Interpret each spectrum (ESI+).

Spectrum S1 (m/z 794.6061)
184.0651 / 100
508.4163 / 3
526.2909 / 12 C27H45NO7P+
734.5416 / 28
735.5599 / 33
Interpretation: Probably PC 38:3, C46H86NO8P, as [M+H-H2O]+. Retention time: 21.6 min.

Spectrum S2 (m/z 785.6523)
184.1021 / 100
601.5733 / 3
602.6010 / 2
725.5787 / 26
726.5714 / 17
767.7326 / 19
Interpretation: Probably SM 40:2;O2, C45H89N2O6P, as [M+H]+. Retention time: 22.0 min.

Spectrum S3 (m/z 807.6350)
146.9821 / 10 C2H5NaO4P+
584.5777 / 3
602.5879 / 3
624.5696 / 100
748.5629 / 38 C42H80NNaO6P+ (loss of C3H9N)
807.6365 / 3 C45H89N2NaO6P+ (precursor)
Interpretation: A weak lead: SM 40:2;O2, C45H89N2O6P, [M+Na]+. Retention time: 22.3 min.

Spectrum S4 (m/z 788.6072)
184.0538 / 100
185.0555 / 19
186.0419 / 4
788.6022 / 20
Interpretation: Tentative composition C44H85NO8P+. The selected precursor is its M+2 isotope peak. Retention time: 21.3 min.

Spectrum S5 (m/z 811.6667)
184.1093 / 100 C6H19NO3P+
627.6270 / 4
628.6408 / 3
751.6342 / 42 C46H88O5P+ (loss of CH4N2O)
752.6320 / 23 C45H87NO5P+ (loss of C2H5NO)
793.7617 / 22
Interpretation: C47H92N2O6P+; most likely C47H91N2O6P as [M+H]+. No structure assigned. A better scan would help confirm this. Retention time: 22.2 min.

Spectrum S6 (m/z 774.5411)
184.0419 / 39
185.0564 / 8
414.3221 / 5
481.2043 / 3
633.5894 / 16
651.5903 / 8
731.5355 / 100 C42H77NaO6P+ (loss of HNCO)
Interpretation: Probably PE O-38:5, C43H78NO7P, as [M+Na]+. A better scan would help confirm this. Retention time: 22.0 min.

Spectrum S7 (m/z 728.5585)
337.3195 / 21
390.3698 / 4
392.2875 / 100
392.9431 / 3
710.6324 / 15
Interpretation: Tentative composition C41H79NO7P+. A better scan would help confirm this. Retention time: 22.1 min.

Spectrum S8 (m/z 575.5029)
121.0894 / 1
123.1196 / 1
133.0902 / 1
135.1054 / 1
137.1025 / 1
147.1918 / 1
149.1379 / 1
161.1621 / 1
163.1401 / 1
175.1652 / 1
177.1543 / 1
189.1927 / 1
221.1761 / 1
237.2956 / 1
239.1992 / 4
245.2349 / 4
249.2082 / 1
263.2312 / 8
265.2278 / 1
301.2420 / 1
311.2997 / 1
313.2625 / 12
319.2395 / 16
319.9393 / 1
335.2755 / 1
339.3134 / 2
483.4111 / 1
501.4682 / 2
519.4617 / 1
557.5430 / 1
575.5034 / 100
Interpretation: Tentative composition C37H67O4+. A better scan would help confirm this. Retention time: 22.4 min.

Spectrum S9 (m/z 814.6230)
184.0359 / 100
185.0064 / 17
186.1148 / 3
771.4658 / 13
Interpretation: Tentative composition C46H87NO8P+. The selected precursor is its M+2 isotope peak. Retention time: 21.7 min.

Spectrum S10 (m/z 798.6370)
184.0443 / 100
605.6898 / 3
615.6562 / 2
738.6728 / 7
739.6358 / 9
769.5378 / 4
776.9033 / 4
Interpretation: Tentative composition C46H89NO7P+. A better scan would help confirm this. Retention time: 22.5 min.

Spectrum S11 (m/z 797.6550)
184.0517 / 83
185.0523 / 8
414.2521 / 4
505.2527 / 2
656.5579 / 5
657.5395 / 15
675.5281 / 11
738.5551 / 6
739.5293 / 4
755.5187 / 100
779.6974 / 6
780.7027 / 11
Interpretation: Tentative composition C46H90N2O6P+. A better scan would help confirm this. Some main peaks are unassigned, so the spectrum may be mixed. Retention time: 21.6 min.

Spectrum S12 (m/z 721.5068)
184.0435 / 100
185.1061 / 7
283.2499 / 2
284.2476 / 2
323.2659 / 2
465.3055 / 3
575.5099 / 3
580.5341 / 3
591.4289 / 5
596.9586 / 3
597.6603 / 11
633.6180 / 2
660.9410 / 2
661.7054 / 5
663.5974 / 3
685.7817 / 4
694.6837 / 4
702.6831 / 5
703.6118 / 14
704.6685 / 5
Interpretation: Tentative composition C38H73O12+. A better scan would help confirm this. Retention time: 21.8 min.

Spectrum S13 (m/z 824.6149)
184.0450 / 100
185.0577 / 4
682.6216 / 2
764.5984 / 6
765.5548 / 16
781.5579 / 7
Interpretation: Composition C47H87NO8P+; not identified further. A better scan would help confirm this. Retention time: 21.6 min.

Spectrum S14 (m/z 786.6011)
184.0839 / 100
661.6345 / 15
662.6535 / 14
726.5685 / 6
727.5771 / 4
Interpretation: Tentative composition C44H85NO8P+. A better scan would help confirm this. Some main peaks are unassigned, so the spectrum may be mixed. Retention time: 21.8 min.

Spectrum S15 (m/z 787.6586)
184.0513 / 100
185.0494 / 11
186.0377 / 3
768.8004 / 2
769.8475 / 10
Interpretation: A weak lead: SM 40:2;O2, C45H89N2O6P, [M+H]+. The selected precursor is its M+2 isotope peak. Retention time: 22.0 min.

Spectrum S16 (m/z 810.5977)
146.9820 / 100 C2H5NaO4P+
184.0736 / 53
265.2530 / 2
467.2540 / 6 C23H41NaO6P+
469.2698 / 2
605.5511 / 50 C39H73O4+
606.5551 / 9
627.5321 / 75
628.5370 / 14
751.5245 / 26 C41H77NaO8P+ (loss of C3H9N)
752.5308 / 5
810.5995 / 11 C44H86NNaO8P+ (precursor)
Interpretation: Composition C44H86NNaO8P+; not identified further. A better scan would help confirm this. Retention time: 22.0 min.

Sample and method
MS platform: LTQ Velos ETD
Study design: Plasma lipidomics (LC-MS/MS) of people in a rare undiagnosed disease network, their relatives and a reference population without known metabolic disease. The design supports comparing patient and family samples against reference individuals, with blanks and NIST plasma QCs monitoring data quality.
Run type: pooled QC
Method: LC-MS/MS lipidomics positive mode
Dataset: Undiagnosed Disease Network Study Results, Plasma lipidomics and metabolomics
